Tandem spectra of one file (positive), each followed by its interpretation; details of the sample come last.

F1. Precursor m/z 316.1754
102.0915	100	C5H12NO+
109.0641	29	C7H9O+
111.0440	84	C6H7O2+
123.1176	29	C9H15+ (loss of C6H11NO6)
148.1764	27
196.8046	27
216.1214	39
256.2614	27
Assignment: Composition C15H26NO6+; not identified further. This scan alone may not settle the call. Confidence 0.90. The spectrum may be mixed. RT = 1.8 min Energy setting: 30.

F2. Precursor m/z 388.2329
65.0169	4
75.9381	5
88.1121	19	C5H14N+
112.0717	4
184.1694	100	C11H22NO+
248.1228	5
341.2644	5
Assignment: Tentative composition C19H34NO7+. This scan alone may not settle the call. Confidence 0.84. The spectrum may be mixed. RT = 1.8 min Energy setting: 30.

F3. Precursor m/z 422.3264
60.0808	26	C3H10N+
63.9317	13
65.0450	14
85.0283	43	C4H5O2+
95.0855	26	C7H11+
293.8855	17
422.3272	100	C25H44NO4+ (precursor)
Assignment: Tentative composition C25H44NO4+. Confidence 0.81. The spectrum may be mixed. RT = 1.8 min Energy setting: 30.

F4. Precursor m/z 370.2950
88.1119	100	C5H14N+
97.9663	24
105.0918	27	C5H13O2+
300.6739	27
Assignment: Tentative composition C21H40NO4+. Confidence 0.81. The spectrum may be mixed. RT = 1.8 min Energy setting: 30.

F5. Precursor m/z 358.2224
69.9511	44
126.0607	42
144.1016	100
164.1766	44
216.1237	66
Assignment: Tentative composition C18H32NO6+. The spectrum may be mixed. RT = 1.8 min Energy setting: 30.

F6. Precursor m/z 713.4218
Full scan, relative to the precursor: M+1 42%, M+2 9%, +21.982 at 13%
84.0805	7	C5H10N+
123.1167	19	C9H15+
159.0647	7	C7H11O4+
166.1588	6	C11H20N+
216.1228	100	C10H18NO4+
242.1378	6	C12H20NO4+
285.1819	6
298.2012	35	C16H28NO4+
499.3011	18	C25H43N2O8+
713.4218	40	C36H61N2O12+ (precursor)
Assignment: Tentative composition C36H61N2O12+. Confidence 0.67. RT = 1.8 min Energy setting: 30.

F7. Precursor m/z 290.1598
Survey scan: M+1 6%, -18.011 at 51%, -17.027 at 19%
101.0598	32	C5H9O2+ (loss of C8H15NO4)
127.0753	37	C7H11O2+ (loss of C6H13NO4)
167.1070	29	C10H15O2+ (loss of C3H9NO4)
169.0849	100	C9H13O3+ (loss of C4H11NO3)
227.1256	29
273.1332	24	C13H21O6+ (loss of NH3)
Assignment: C13H24NO6+; most likely C13H20O6 as [M+NH4]+. No structure assigned. Confidence 0.84. RT = 1.8 min Energy setting: 30.

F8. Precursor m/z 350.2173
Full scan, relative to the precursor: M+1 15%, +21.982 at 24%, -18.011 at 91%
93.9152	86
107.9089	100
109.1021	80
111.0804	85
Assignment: Composition C16H32NO7+; not identified further. This scan alone may not settle the call. Some main peaks are unassigned, so the spectrum may be mixed. RT = 1.8 min Energy setting: 30.

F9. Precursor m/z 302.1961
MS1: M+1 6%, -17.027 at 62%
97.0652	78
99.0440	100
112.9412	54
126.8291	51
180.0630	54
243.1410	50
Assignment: Tentative composition C15H28NO5+. RT = 1.8 min Energy setting: 30.

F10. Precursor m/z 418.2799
95.0858	97	C7H11+
115.0743	75	C6H11O2+
125.0603	100	C7H9O2+
164.9771	97
335.7357	82
Assignment: Tentative composition C21H40NO7+. This scan alone may not settle the call. Confidence 0.69. The spectrum may be mixed. RT = 1.8 min Energy setting: 30.

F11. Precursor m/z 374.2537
66.0863	31
88.1121	100	C5H14N+
101.1363	31
113.0593	39	C6H9O2+
335.0491	33
368.3183	36
Assignment: Tentative composition C19H36NO6+. This scan alone may not settle the call. Confidence 0.87. The spectrum may be mixed. RT = 1.8 min Energy setting: 30.

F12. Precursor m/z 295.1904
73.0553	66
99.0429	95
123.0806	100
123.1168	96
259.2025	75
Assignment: Tentative composition C17H27O4+. The spectrum may be mixed. RT = 1.8 min Energy setting: 30.

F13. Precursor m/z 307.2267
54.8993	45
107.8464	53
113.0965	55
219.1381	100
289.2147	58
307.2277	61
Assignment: C19H31O3+; most likely C19H30O3 as [M+H]+. No structure assigned. The spectrum may be mixed. RT = 1.8 min Energy setting: 30.

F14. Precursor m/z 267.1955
60.9261	10
69.0699	15	C5H9+ (loss of C11H18O3)
98.9839	100
109.1008	31	C8H13+ (loss of C8H14O3)
121.1013	24	C9H13+ (loss of C7H14O3)
123.0799	12	C8H11O+ (loss of C8H16O2)
123.1167	34	C9H15+ (loss of C7H12O3)
127.1120	18	C8H15O+ (loss of C8H12O2)
135.1169	16	C10H15+ (loss of C6H12O3)
137.1327	38	C10H17+ (loss of C6H10O3)
167.1428	18	C11H19O+ (loss of C5H8O2)
169.0857	20	C9H13O3+ (loss of C7H14)
177.1640	63	C13H21+ (loss of C3H6O3)
181.1604	15
195.1733	71	C13H23O+ (loss of C3H4O2)
231.2104	19
247.9847	13
Assignment: Composition C16H27O3+; not identified further. Confidence 0.99. The spectrum may be mixed. RT = 1.8 min Energy setting: 30.

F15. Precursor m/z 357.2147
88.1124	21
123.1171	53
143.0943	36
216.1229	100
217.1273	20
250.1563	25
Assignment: Fragments with one fitting formula: 123.1171 C9H15+, 88.1124 C5H14N+. The spectrum may be mixed. RT = 1.8 min Energy setting: 30.

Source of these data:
Organism or sample type: Caenorhabditis elegans
Acquired on: Thermo Orbitrap ID-X Tribrid
Study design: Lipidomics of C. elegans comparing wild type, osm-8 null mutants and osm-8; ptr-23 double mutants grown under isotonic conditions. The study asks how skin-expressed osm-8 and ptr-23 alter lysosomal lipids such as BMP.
Sample: medium: NGM plates with OP50, 51 mM NaCl; method: positive mode lipidomics, C18; material: whole worms (day 1 adults); genotype: wild type; time: day 1 adult
Data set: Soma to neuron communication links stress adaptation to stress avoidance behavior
